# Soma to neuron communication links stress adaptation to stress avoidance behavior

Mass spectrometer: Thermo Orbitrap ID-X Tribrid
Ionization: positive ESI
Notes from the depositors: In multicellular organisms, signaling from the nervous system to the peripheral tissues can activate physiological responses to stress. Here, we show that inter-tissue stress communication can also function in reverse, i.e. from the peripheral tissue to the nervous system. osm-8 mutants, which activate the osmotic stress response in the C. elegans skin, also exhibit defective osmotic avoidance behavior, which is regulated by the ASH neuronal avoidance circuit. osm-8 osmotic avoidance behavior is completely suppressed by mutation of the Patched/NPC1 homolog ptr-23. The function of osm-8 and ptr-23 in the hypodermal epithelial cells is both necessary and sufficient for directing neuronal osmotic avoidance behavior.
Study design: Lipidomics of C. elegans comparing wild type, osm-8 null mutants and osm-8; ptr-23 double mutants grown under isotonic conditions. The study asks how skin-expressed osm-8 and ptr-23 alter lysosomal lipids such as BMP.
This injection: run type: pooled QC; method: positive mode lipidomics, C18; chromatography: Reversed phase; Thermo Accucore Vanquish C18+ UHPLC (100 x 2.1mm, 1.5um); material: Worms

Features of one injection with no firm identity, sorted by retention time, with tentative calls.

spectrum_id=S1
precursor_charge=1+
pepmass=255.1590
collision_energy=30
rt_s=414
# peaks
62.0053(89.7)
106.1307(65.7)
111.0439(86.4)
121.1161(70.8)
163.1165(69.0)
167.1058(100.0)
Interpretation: Ion formula probably C14H23O4+. A better scan would help confirm this. Some main peaks are unassigned, so the spectrum may be mixed. The spectrum may be mixed.

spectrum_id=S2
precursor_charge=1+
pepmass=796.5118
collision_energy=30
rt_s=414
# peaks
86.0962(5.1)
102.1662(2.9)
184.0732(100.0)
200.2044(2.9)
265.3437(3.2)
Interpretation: Likely the lipid PS 37:5 (C43H74NO10P, [M+H]+). The spectrum may be mixed.
Peak assignments: 184.0732 C5H15NO4P+ | 86.0962 C5H12N+

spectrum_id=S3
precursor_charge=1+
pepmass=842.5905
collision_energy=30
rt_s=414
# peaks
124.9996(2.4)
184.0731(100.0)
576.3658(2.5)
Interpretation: Ion C46H85NO10P+, likely [M+H]+ of C46H84NO10P; structure open.
Peak assignments: 184.0731 C5H15NO4P+

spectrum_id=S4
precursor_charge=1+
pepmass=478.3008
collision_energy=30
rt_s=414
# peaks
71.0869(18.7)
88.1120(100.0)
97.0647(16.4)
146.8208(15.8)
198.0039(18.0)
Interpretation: Small ions: 97.0647 C6H9O+, 88.1120 C5H14N+. The spectrum may be mixed.

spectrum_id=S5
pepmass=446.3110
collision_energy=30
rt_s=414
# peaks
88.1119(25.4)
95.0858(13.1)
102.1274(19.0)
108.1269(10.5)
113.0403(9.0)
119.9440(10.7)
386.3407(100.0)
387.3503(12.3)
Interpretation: Small ions: 102.1274 C6H16N+, 88.1119 C5H14N+. The spectrum may be mixed.

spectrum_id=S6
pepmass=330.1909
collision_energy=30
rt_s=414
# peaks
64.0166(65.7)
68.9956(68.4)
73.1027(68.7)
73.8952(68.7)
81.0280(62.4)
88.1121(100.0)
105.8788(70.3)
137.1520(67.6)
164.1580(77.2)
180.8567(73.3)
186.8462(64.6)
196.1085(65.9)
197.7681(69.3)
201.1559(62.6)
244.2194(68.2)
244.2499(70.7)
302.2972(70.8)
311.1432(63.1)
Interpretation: Ion formula probably C16H28NO6+. Some main peaks are unassigned, so the spectrum may be mixed. The spectrum may be mixed.

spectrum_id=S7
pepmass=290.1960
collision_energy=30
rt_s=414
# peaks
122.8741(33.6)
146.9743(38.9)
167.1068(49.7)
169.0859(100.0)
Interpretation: Ion formula probably C14H28NO5+. A better scan would help confirm this. Some main peaks are unassigned, so the spectrum may be mixed. The spectrum may be mixed.

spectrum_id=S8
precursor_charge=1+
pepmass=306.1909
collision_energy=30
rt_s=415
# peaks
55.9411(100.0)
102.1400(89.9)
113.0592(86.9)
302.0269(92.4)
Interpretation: The ion is C14H28NO6+. A better scan would help confirm this. Some main peaks are unassigned, so the spectrum may be mixed.
